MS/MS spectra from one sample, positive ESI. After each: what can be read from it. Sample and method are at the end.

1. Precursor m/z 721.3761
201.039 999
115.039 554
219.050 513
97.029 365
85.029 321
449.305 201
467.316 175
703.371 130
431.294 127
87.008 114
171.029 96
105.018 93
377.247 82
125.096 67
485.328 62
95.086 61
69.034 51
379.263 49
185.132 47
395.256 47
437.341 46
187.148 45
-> Best ion formula, uncertain: C38H57O13+. Elutes at 6.0 min.
Fragment ions: m/z 703.371 C38H55O12+ loss of H2O; m/z 485.328 C30H45O5+; m/z 467.316 C30H43O4+; m/z 449.305 C30H41O3+; m/z 437.341 C30H45O2+; m/z 431.294 C30H39O2+; m/z 395.256 C26H35O3+; m/z 379.263 C26H35O2+; m/z 377.247 C26H33O2+; m/z 219.050 C8H11O7+; m/z 201.039 C8H9O6+; m/z 187.148 C14H19+; m/z 185.132 C14H17+; m/z 171.029 C7H7O5+; m/z 115.039 C5H7O3+; m/z 105.018 C3H5O4+; m/z 97.029 C5H5O2+; m/z 95.086 C7H11+; m/z 87.008 C3H3O3+; m/z 85.029 C4H5O2+; m/z 69.034 C4H5O+

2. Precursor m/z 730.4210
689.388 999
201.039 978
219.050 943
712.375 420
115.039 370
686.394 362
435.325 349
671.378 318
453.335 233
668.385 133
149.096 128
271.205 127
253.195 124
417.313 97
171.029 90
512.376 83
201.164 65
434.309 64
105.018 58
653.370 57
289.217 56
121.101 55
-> By mass alone: 115.039 C5H7O3+, 105.018 C3H5O4+. Formula: undetermined. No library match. Elutes at 6.3 min.

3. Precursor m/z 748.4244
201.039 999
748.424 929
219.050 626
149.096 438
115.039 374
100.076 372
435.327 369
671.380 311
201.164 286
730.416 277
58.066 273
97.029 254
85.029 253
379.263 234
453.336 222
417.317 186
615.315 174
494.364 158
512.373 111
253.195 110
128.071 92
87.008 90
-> Mass differences fit H2O to 730.416. By mass alone: 115.039 C5H7O3+, 100.076 C5H10NO+, 97.029 C5H5O2+, 87.008 C3H3O3+, 85.029 C4H5O2+, 58.066 C3H8N+. Tentative formulas, best first: C40H62NO12+ (100% of fragment height); C38H63NNaO12+ (96% of fragment height); C47H58NO7+ (95% of fragment height). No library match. Elutes at 6.3 min.

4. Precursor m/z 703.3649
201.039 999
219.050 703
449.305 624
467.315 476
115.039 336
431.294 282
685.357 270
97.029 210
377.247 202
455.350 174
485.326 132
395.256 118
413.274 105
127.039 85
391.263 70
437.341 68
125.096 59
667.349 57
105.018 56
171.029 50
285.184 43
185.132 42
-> Best ion formula, uncertain: C36H56NaO12+. A better scan would help confirm this. Elutes at 6.3 min.
Fragment ions: m/z 685.357 C36H54NaO11+ loss of H2O; m/z 455.350 C28H48NaO3+; m/z 431.294 C28H40NaO2+; m/z 413.274 C19H41O9+; m/z 395.256 C24H36NaO3+; m/z 219.050 C8H11O7+; m/z 201.039 C8H9O6+; m/z 185.132 C14H17+; m/z 171.029 C7H7O5+; m/z 127.039 C6H7O3+; m/z 115.039 C5H7O3+; m/z 105.018 C3H5O4+; m/z 97.029 C5H5O2+

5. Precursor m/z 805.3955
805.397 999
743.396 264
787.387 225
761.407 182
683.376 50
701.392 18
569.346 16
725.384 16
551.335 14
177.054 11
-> Mass differences fit H2O to 787.387, CO2 to 761.407. Formula: undetermined. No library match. Elutes at 6.4 min.

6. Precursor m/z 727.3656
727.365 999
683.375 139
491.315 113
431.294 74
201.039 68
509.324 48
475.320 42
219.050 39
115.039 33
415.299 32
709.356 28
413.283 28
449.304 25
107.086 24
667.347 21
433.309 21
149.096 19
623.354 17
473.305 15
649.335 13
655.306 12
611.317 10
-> Best ion formula, uncertain: C38H56NaO12+. This ion alone may not settle the call. Elutes at 6.4 min.
Fragment ions: m/z 727.365 C38H56NaO12+ (precursor); m/z 709.356 C38H54NaO11+ loss of H2O; m/z 683.375 C37H56NaO10+ loss of CO2; m/z 667.347 C36H52NaO10+ loss of C2H4O2; m/z 655.306 C34H48NaO11+ loss of C4H8O; m/z 623.354 C35H52NaO8+; m/z 611.317 C33H48NaO9+; m/z 509.324 C30H46NaO5+; m/z 219.050 C8H11O7+; m/z 201.039 C8H9O6+; m/z 149.096 C10H13O+; m/z 115.039 C5H7O3+; m/z 107.086 C8H11+

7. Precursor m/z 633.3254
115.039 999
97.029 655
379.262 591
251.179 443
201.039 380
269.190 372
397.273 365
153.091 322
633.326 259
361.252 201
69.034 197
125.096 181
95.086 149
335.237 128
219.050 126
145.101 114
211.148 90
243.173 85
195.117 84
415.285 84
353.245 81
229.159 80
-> By mass alone: 145.101 C11H13+, 115.039 C5H7O3+, 97.029 C5H5O2+, 95.086 C7H11+, 69.034 C4H5O+. Tentative formulas, best first: C34H49O11+ (94% of fragment height). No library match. Elutes at 6.4 min.

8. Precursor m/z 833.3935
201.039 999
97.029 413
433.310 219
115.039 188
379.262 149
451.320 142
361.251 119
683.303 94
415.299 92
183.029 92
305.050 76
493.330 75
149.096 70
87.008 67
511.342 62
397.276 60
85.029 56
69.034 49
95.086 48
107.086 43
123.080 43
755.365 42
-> C43H61O16+; most likely C43H60O16 as [M+H]+. No structure assigned. Elutes at 6.5 min.
Fragment ions: m/z 755.365 C41H55O13+ loss of C2H6O3; m/z 511.342 C32H47O5+; m/z 493.330 C32H45O4+; m/z 451.320 C30H43O3+; m/z 433.310 C30H41O2+; m/z 415.299 C30H39O+; m/z 397.276 C26H37O3+; m/z 379.262 C26H35O2+; m/z 361.251 C26H33O+; m/z 305.050 C11H13O10+; m/z 201.039 C8H9O6+; m/z 183.029 C8H7O5+; m/z 149.096 C10H13O+; m/z 123.080 C8H11O+; m/z 115.039 C5H7O3+; m/z 107.086 C8H11+; m/z 97.029 C5H5O2+; m/z 95.086 C7H11+; m/z 87.008 C3H3O3+; m/z 85.029 C4H5O2+; m/z 69.034 C4H5O+

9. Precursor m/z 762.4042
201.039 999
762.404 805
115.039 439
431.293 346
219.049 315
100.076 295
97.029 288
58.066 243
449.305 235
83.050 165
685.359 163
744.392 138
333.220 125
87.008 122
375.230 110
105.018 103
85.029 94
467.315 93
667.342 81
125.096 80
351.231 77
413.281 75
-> Best ion formula, uncertain: C40H60NO13+. Elutes at 6.6 min.
Fragment ions: m/z 762.404 C40H60NO13+ (precursor); m/z 685.359 C38H53O11+ loss of C2H7NO2; m/z 467.315 C30H43O4+; m/z 449.305 C30H41O3+; m/z 431.293 C30H39O2+; m/z 375.230 C26H31O2+; m/z 351.231 C24H31O2+; m/z 333.220 C24H29O+; m/z 219.049 C8H11O7+; m/z 201.039 C8H9O6+; m/z 115.039 C5H7O3+; m/z 105.018 C3H5O4+; m/z 100.076 C5H10NO+; m/z 97.029 C5H5O2+; m/z 87.008 C3H3O3+; m/z 85.029 C4H5O2+; m/z 83.050 C5H7O+; m/z 58.066 C3H8N+

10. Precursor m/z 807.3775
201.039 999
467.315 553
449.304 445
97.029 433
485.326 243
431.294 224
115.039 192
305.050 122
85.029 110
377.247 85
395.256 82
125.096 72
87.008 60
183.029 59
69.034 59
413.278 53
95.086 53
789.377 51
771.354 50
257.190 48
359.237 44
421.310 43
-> By mass alone: 115.039 C5H7O3+, 97.029 C5H5O2+, 95.086 C7H11+, 87.008 C3H3O3+, 85.029 C4H5O2+, 69.034 C4H5O+. Formula: undetermined. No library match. Elutes at 6.6 min.

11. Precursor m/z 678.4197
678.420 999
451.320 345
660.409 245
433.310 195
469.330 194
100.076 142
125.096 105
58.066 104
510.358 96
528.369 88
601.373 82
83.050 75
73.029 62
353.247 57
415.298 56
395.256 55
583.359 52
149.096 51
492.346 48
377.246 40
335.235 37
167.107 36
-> Best ion formula, uncertain: C37H60NO10+. Elutes at 6.7 min.
Fragment ions: m/z 678.420 C37H60NO10+ (precursor); m/z 660.409 C37H58NO9+ loss of H2O; m/z 601.373 C35H53O8+ loss of C2H7NO2; m/z 528.369 C32H50NO5+; m/z 510.358 C32H48NO4+; m/z 492.346 C29H48O6+•; m/z 469.330 C30H45O4+; m/z 451.320 C30H43O3+; m/z 353.247 C24H33O2+; m/z 167.107 C10H15O2+; m/z 149.096 C10H13O+; m/z 100.076 C5H10NO+; m/z 83.050 C5H7O+; m/z 73.029 C3H5O2+; m/z 58.066 C3H8N+

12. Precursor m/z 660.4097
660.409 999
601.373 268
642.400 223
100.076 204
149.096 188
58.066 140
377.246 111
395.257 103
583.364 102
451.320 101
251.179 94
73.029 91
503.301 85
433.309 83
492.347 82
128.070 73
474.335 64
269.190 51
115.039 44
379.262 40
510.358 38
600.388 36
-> Best ion formula, uncertain: C37H58NO9+. Elutes at 6.8 min.
Fragment ions: m/z 660.409 C37H58NO9+ (precursor); m/z 642.400 C37H56NO8+ loss of H2O; m/z 601.373 C35H53O8+ loss of C2H5NO; m/z 600.388 C35H54NO7+ loss of C2H4O2; m/z 583.364 C35H51O7+ loss of C2H7NO2; m/z 510.358 C32H48NO4+; m/z 503.301 C29H43O7+; m/z 492.347 C32H46NO3+; m/z 474.335 C29H46O5+•; m/z 451.320 C30H43O3+; m/z 433.309 C30H41O2+; m/z 395.257 C26H35O3+; m/z 379.262 C26H35O2+; m/z 377.246 C26H33O2+; m/z 269.190 C19H25O+; m/z 251.179 C19H23+; m/z 149.096 C10H13O+; m/z 128.070 C6H10NO2+; m/z 115.039 C5H7O3+; m/z 100.076 C5H10NO+; m/z 73.029 C3H5O2+; m/z 58.066 C3H8N+

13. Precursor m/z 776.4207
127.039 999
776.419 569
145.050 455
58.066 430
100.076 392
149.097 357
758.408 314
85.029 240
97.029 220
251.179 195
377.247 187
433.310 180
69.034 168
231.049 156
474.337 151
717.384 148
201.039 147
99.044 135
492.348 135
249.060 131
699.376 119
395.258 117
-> Best ion formula, uncertain: C41H62NO13+. Elutes at 6.8 min.
Fragment ions: m/z 776.419 C41H62NO13+ (precursor); m/z 717.384 C39H57O12+ loss of C2H5NO; m/z 699.376 C39H55O11+ loss of C2H7NO2; m/z 492.348 C32H46NO3+; m/z 474.337 C32H44NO2+; m/z 433.310 C30H41O2+; m/z 395.258 C26H35O3+; m/z 377.247 C26H33O2+; m/z 251.179 C19H23+; m/z 249.060 C9H13O8+; m/z 231.049 C9H11O7+; m/z 201.039 C8H9O6+; m/z 149.097 C10H13O+; m/z 145.050 C6H9O4+; m/z 127.039 C6H7O3+; m/z 100.076 C5H10NO+; m/z 99.044 C5H7O2+; m/z 97.029 C5H5O2+; m/z 85.029 C4H5O2+; m/z 69.034 C4H5O+; m/z 58.066 C3H8N+

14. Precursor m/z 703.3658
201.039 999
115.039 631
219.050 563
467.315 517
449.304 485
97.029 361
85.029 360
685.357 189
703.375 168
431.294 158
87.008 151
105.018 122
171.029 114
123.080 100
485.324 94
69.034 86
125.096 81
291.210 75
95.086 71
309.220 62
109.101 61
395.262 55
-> Mass differences fit H2O to 685.357. By mass alone: 115.039 C5H7O3+, 109.101 C8H13+, 105.018 C3H5O4+, 97.029 C5H5O2+, 95.086 C7H11+, 87.008 C3H3O3+, 85.029 C4H5O2+, 69.034 C4H5O+. Tentative formulas, best first: C38H55O12+ (100% of fragment height); C33H55N2O14+ (100% of fragment height); C36H56NaO12+ (100% of fragment height). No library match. Elutes at 6.8 min.

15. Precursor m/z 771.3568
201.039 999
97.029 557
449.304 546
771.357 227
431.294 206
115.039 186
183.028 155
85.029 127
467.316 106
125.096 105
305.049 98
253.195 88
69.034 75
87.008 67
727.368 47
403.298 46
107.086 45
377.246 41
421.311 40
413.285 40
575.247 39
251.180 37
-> By mass alone: 115.039 C5H7O3+, 97.029 C5H5O2+, 87.008 C3H3O3+, 85.029 C4H5O2+, 69.034 C4H5O+. Formula: undetermined. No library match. Elutes at 6.8 min.

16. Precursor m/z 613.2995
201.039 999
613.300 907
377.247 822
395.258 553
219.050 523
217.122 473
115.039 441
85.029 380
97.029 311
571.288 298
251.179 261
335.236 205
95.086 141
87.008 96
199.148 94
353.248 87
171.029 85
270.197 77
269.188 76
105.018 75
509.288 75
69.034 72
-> Best ion formula, uncertain: C34H45O10+. Elutes at 6.9 min.
Fragment ions: m/z 613.300 C34H45O10+ (precursor); m/z 571.288 C32H43O9+ loss of C2H2O; m/z 509.288 C31H41O6+; m/z 395.258 C26H35O3+; m/z 377.247 C26H33O2+; m/z 353.248 C24H33O2+; m/z 335.236 C24H31O+; m/z 251.179 C19H23+; m/z 219.050 C8H11O7+; m/z 217.122 C14H17O2+; m/z 201.039 C8H9O6+; m/z 199.148 C15H19+; m/z 171.029 C7H7O5+; m/z 115.039 C5H7O3+; m/z 105.018 C3H5O4+; m/z 97.029 C5H5O2+; m/z 95.086 C7H11+; m/z 87.008 C3H3O3+; m/z 85.029 C4H5O2+; m/z 69.034 C4H5O+

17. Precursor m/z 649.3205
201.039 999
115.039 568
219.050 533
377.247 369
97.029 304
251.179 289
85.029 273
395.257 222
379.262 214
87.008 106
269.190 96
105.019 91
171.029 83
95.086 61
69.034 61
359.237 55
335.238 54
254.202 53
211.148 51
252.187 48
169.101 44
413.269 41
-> Tentative formulas, best first: C34H49O12+ (100% of fragment height). If right, neutral C34H48O12, [M+H]+. Assuming C34H49O12+: fragment formulas: 413.269 C26H37O4+, 395.257 C26H35O3+, 379.262 C26H35O2+, 377.247 C26H33O2+, 359.237 C26H31O+, 335.238 C24H31O+, 269.190 C19H25O+, 251.179 C19H23+, 219.050 C8H11O7+, 211.148 C16H19+, 201.039 C8H9O6+, 171.029 C7H7O5+, 169.101 C13H13+, 115.039 C5H7O3+, 105.019 C3H5O4+, 97.029 C5H5O2+, 95.086 C7H11+, 87.008 C3H3O3+, 85.029 C4H5O2+, 69.034 C4H5O+. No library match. Elutes at 6.9 min.

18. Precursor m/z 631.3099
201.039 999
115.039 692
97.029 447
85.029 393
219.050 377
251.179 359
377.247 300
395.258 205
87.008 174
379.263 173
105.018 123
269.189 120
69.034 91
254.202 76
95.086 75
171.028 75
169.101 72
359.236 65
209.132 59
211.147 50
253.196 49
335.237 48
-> Tentative formulas, best first: C34H47O11+ (100% of fragment height); C32H48NaO11+ (100% of fragment height). If right, neutral C34H46O11, [M+H]+. Assuming C34H47O11+: fragment formulas: 395.258 C26H35O3+, 379.263 C26H35O2+, 377.247 C26H33O2+, 359.236 C26H31O+, 335.237 C24H31O+, 269.189 C19H25O+, 253.196 C19H25+, 251.179 C19H23+, 219.050 C8H11O7+, 211.147 C16H19+, 209.132 C16H17+, 201.039 C8H9O6+, 171.028 C7H7O5+, 169.101 C13H13+, 115.039 C5H7O3+, 105.018 C3H5O4+, 97.029 C5H5O2+, 95.086 C7H11+, 87.008 C3H3O3+, 85.029 C4H5O2+, 69.034 C4H5O+. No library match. Elutes at 6.9 min.

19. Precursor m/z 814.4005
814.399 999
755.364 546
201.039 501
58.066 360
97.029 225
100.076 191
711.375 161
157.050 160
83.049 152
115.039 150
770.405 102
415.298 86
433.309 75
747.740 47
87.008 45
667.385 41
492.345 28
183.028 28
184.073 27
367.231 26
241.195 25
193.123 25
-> By mass alone: 115.039 C5H7O3+, 100.076 C5H10NO+, 97.029 C5H5O2+, 87.008 C3H3O3+, 83.049 C5H7O+, 58.066 C3H8N+. Formula: undetermined. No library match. Elutes at 6.9 min.

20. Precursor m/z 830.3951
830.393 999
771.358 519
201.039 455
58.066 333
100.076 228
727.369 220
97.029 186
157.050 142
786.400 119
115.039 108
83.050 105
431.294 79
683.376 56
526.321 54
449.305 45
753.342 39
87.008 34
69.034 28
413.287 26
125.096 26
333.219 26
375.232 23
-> By mass alone: 115.039 C5H7O3+, 100.076 C5H10NO+, 97.029 C5H5O2+, 87.008 C3H3O3+, 83.050 C5H7O+, 69.034 C4H5O+, 58.066 C3H8N+. Formula: undetermined. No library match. Elutes at 7.0 min.

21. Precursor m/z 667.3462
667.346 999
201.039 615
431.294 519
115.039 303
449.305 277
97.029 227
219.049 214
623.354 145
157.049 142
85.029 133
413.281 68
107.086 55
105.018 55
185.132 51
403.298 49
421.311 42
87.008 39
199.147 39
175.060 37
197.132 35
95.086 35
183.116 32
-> Best ion formula, uncertain: C36H52NaO10+. Elutes at 7.0 min.
Fragment ions: m/z 667.346 C36H52NaO10+ (precursor); m/z 623.354 C35H52NaO8+ loss of CO2; m/z 421.311 C29H41O2+; m/z 413.281 C28H38NaO+; m/z 219.049 C8H11O7+; m/z 201.039 C8H9O6+; m/z 199.147 C15H19+; m/z 197.132 C15H17+; m/z 185.132 C14H17+; m/z 183.116 C14H15+; m/z 175.060 C7H11O5+; m/z 157.049 C7H9O4+; m/z 115.039 C5H7O3+; m/z 107.086 C8H11+; m/z 105.018 C3H5O4+; m/z 97.029 C5H5O2+; m/z 95.086 C7H11+; m/z 87.008 C3H3O3+; m/z 85.029 C4H5O2+

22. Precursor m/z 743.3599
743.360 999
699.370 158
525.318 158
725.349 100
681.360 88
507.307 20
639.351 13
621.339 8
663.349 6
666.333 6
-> Mass differences fit H2O to 725.349, CO2 to 699.370. Tentative formulas, best first: C44H52FO9+ (100% of fragment height); C47H51O8+ (100% of fragment height). If right, neutral C44H51FO9, [M+H]+. Assuming C44H52FO9+: main product ions: 725.349 C44H50FO8+, 699.370 C43H52FO7+, 681.360 C43H50FO6+, 663.349 C43H48FO5+, 621.339 C41H46FO4+, 507.307 C36H40FO+. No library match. Elutes at 7.0 min.

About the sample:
Species: Actaea racemosa
MS platform: Orbitrap Fusion
Setting: botanical garden, adult live plants
Material: stem
Project: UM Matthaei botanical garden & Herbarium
